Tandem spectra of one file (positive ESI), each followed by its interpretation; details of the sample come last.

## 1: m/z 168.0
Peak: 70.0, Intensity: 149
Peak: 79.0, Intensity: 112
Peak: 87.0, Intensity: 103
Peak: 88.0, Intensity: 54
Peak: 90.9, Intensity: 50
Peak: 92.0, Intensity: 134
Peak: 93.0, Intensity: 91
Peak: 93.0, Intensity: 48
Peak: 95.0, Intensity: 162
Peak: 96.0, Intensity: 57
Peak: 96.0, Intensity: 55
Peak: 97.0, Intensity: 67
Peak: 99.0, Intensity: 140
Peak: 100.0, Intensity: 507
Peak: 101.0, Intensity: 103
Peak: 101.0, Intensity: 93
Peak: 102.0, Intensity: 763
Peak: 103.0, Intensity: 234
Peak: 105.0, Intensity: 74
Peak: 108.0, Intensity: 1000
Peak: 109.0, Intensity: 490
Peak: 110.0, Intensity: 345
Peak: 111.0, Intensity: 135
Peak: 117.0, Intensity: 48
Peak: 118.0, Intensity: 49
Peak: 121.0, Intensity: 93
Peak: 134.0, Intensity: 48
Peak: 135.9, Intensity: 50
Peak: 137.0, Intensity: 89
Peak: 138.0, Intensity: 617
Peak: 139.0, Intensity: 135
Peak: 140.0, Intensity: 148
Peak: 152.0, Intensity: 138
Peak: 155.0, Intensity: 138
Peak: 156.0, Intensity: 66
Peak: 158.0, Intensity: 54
Reads as magnesium adduct ion (MgC5H8N2OS+). Estimated probability 0.67. Retention 3.7 min.

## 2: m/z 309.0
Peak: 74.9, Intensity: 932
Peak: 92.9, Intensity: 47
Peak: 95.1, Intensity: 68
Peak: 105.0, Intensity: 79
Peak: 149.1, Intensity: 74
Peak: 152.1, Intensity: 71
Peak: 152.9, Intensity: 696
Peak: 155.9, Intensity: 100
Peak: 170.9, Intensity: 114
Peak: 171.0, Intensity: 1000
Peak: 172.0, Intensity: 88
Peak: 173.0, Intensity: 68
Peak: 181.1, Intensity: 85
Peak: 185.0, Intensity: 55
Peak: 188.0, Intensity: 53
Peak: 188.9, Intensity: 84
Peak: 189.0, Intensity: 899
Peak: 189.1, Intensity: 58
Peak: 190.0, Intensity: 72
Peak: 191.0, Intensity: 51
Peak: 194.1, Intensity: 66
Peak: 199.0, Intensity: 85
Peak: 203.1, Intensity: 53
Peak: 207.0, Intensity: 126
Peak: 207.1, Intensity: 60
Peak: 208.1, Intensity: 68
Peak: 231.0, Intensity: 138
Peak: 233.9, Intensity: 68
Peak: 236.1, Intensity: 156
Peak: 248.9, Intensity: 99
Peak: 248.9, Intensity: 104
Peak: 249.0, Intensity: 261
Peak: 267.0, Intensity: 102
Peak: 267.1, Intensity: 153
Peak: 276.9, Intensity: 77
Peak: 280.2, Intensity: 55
Likely inorganic or metal-containing ion. Estimated probability 0.80. Retention 3.7 min.

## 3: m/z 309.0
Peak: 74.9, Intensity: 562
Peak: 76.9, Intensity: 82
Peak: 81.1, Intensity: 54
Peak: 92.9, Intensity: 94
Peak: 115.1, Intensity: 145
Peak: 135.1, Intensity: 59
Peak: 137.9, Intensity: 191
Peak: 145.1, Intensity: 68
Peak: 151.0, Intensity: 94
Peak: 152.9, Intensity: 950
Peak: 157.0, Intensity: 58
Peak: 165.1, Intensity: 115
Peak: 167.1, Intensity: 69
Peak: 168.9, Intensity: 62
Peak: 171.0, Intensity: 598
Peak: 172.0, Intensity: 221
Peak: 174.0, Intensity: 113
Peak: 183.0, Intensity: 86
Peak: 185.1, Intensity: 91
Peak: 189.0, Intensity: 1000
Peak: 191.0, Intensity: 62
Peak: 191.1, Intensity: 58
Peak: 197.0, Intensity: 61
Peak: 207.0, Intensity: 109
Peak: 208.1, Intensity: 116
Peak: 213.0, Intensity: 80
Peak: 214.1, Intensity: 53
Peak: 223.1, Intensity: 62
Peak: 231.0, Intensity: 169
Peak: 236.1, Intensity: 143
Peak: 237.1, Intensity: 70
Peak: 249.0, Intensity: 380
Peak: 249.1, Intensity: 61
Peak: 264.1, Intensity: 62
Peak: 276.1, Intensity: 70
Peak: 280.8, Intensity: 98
Likely inorganic or metal-containing ion. Estimated probability 0.80. Retention 3.7 min.

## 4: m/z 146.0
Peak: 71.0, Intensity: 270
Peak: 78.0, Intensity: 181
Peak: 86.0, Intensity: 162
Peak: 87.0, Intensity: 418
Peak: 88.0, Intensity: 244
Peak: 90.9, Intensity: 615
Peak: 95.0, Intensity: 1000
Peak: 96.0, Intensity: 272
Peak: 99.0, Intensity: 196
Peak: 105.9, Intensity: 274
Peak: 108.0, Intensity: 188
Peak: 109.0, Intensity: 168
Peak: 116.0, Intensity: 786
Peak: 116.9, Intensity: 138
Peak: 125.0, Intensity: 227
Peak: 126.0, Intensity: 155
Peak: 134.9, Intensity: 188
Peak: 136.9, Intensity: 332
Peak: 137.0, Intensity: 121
Likely inorganic or metal-containing ion. A better scan would help confirm this. Estimated probability 0.60. Retention 3.8 min.

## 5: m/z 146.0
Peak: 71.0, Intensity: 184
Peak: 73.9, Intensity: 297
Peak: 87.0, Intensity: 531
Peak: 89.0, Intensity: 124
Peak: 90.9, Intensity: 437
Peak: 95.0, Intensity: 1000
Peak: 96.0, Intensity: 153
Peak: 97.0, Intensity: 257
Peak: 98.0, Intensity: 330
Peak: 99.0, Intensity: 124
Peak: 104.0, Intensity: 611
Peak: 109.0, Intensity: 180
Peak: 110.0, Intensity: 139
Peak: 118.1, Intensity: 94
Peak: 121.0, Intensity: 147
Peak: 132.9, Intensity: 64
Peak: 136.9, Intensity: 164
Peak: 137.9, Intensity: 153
Likely inorganic or metal-containing ion. A better scan would help confirm this. Estimated probability 0.64. Retention 3.8 min.

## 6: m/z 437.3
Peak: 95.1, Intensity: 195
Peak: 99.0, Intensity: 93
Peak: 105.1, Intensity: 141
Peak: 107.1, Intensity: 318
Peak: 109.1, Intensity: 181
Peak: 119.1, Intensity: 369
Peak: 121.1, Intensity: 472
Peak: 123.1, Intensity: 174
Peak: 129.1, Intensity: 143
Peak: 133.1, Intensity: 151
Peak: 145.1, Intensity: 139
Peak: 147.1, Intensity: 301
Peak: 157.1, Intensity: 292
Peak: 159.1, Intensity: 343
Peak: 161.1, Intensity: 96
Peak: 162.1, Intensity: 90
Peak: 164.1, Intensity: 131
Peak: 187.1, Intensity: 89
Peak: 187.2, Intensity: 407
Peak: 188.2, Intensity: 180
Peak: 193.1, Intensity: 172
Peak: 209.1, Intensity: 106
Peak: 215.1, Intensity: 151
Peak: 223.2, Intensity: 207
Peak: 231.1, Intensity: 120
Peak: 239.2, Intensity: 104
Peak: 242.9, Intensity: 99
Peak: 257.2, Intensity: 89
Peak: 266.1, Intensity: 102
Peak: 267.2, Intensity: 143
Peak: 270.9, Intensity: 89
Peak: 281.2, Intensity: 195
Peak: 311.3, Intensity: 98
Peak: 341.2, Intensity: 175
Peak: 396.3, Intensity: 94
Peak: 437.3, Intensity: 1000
[M+H-H2O]+ of C30H46O3; best candidate, uncertain: Betulonic acid, C=C(C)C1CCC2(C(=O)O)CCC3(C)C(CCC4C5(C)CCC(=O)C(C)(C)C5CCC43C)C12. A better scan would help confirm this. Estimated probability 0.68. Retention 4.7 min.
Possible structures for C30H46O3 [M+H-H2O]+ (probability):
- Betulonic acid, C=C(C)C1CCC2(C(=O)O)CCC3(C)C(CCC4C5(C)CCC(=O)C(C)(C)C5CCC43C)C12, p=0.68
- not listed, p=0.32

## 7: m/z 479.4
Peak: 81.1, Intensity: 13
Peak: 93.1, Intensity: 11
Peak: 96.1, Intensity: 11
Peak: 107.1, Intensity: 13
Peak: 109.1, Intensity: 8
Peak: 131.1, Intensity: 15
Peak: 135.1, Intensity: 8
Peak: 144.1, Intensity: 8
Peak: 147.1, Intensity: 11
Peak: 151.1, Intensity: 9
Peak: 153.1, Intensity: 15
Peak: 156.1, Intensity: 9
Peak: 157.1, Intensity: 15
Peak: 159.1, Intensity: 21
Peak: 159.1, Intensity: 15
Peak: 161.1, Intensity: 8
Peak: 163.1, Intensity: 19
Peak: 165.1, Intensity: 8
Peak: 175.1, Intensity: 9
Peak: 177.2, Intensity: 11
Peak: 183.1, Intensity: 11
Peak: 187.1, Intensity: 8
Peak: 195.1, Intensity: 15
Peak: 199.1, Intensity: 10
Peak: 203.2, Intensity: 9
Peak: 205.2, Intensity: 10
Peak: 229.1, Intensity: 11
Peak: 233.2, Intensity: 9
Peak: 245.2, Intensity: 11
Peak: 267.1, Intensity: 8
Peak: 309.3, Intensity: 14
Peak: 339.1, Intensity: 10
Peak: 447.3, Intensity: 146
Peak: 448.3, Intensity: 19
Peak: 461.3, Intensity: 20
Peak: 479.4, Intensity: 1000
Best ion formula, uncertain: C30H48NaO3+. Estimated probability 0.66. Retention 5.3 min.
Possible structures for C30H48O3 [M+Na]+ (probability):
- Beta-Boswellic acid, CC1CCC2(C)CCC3(C)C(=CCC4C5(C)CCC(O)C(C)(C(=O)O)C5CCC43C)C2C1C, p=0.30
- not listed, p=0.70

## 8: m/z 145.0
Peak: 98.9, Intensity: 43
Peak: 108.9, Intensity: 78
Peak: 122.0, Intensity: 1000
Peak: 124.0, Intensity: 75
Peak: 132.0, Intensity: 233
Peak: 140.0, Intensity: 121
Likely inorganic or metal-containing ion. A better scan would help confirm this. Estimated probability 0.51. Retention 5.4 min.

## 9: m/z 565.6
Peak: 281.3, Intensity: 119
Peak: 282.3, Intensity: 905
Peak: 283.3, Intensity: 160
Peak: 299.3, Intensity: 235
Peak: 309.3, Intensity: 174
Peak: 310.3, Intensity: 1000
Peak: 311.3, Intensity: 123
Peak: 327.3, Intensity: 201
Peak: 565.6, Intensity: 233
Likely N-[2-(hexadecanoylamino)ethyl]octadecanamide, CCCCCCCCCCCCCCCCCC(=O)NCCNC(=O)CCCCCCCCCCCCCCC or a close isomer (C36H72N2O2, [M+H]+). Likely class: Fatty Acyls. Estimated probability 0.73. Retention 5.6 min.
Possible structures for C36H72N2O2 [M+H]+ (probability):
- N-[2-(hexadecanoylamino)ethyl]octadecanamide, CCCCCCCCCCCCCCCCCC(=O)NCCNC(=O)CCCCCCCCCCCCCCC, p=0.73
- not listed, p=0.27

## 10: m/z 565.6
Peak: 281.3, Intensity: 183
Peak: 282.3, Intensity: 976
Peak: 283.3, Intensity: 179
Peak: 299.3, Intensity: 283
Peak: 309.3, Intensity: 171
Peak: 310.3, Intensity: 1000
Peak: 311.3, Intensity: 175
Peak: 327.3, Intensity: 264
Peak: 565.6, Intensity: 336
Tentatively N-[2-(hexadecanoylamino)ethyl]octadecanamide, CCCCCCCCCCCCCCCCCC(=O)NCCNC(=O)CCCCCCCCCCCCCCC or a related isomer (C36H72N2O2, [M+H]+). A better scan would help confirm this. Estimated probability 0.69. Retention 5.7 min.
Possible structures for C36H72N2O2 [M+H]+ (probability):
- N-[2-(hexadecanoylamino)ethyl]octadecanamide, CCCCCCCCCCCCCCCCCC(=O)NCCNC(=O)CCCCCCCCCCCCCCC, p=0.69
- not listed, p=0.31

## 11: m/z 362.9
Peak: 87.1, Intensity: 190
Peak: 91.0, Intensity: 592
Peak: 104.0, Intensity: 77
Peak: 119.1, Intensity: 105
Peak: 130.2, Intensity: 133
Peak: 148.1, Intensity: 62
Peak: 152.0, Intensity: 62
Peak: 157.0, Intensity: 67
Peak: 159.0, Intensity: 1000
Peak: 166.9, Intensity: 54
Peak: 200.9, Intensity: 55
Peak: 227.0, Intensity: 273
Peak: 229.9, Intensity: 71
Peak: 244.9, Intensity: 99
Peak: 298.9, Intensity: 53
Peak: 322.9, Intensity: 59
Likely inorganic or metal-containing ion. Estimated probability 0.80. Retention 6.8 min.

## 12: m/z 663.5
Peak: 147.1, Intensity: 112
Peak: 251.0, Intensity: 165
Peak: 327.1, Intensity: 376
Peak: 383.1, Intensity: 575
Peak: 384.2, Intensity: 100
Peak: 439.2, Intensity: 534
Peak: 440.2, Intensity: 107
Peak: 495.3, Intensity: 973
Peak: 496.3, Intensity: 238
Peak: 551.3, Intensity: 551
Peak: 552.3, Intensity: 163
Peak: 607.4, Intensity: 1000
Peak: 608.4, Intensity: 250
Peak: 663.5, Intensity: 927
[M+H]+ of C42H63O4P; best candidate, uncertain: Tris(2,4-di-tert-butylphenyl)phosphate, CC(C)(C)c1ccc(OP(=O)(Oc2ccc(C(C)(C)C)cc2C(C)(C)C)Oc2ccc(C(C)(C)C)cc2C(C)(C)C)c(C(C)(C)C)c1. A better scan would help confirm this. Estimated probability 0.57. Retention 6.9 min.
Possible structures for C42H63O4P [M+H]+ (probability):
- Tris(2,4-di-tert-butylphenyl)phosphate, CC(C)(C)c1ccc(OP(=O)(Oc2ccc(C(C)(C)C)cc2C(C)(C)C)Oc2ccc(C(C)(C)C)cc2C(C)(C)C)c(C(C)(C)C)c1, p=0.57
- not listed, p=0.43

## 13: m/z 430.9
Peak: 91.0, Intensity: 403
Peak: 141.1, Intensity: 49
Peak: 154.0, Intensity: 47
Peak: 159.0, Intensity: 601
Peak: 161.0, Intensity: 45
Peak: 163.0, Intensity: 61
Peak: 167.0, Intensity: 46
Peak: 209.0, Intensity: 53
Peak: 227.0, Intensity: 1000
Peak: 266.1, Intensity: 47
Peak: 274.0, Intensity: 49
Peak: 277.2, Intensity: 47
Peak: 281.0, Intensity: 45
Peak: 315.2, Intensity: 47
Likely inorganic or metal-containing ion. Estimated probability 0.80. Retention 7.1 min.

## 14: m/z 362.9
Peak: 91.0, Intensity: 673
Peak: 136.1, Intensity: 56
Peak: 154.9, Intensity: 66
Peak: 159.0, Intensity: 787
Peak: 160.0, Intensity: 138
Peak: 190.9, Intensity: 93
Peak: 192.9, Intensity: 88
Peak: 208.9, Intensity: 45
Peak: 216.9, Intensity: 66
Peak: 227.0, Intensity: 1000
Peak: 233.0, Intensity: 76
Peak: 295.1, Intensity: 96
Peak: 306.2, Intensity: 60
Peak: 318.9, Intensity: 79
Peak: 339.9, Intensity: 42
Reads as salt cluster ion (C2H9O10SNa6+). Estimated probability 0.97. Retention 7.2 min.

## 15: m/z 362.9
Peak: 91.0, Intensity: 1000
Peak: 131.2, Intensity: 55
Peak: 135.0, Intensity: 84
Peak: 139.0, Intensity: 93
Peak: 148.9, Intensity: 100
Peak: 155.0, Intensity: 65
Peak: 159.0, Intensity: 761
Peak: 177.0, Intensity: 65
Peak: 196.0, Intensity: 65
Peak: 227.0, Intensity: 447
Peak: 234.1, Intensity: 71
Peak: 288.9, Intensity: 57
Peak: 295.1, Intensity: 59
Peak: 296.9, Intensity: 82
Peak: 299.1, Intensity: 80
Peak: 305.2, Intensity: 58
Reads as salt cluster ion (C2H9O10SNa6+). Estimated probability 0.97. Retention 7.2 min.

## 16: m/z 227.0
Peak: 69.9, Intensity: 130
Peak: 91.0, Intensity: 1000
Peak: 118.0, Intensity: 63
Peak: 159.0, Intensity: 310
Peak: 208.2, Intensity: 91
Reads as salt cluster ion (C3HO4F3Na3+). Estimated probability 0.97. Retention 7.3 min.

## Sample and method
Acquired on: Maxis II HD Bruker q-TOF
Study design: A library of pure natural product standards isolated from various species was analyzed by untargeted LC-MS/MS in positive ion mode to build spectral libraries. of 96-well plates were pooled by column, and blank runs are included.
Sample metadata: run type: standard
Data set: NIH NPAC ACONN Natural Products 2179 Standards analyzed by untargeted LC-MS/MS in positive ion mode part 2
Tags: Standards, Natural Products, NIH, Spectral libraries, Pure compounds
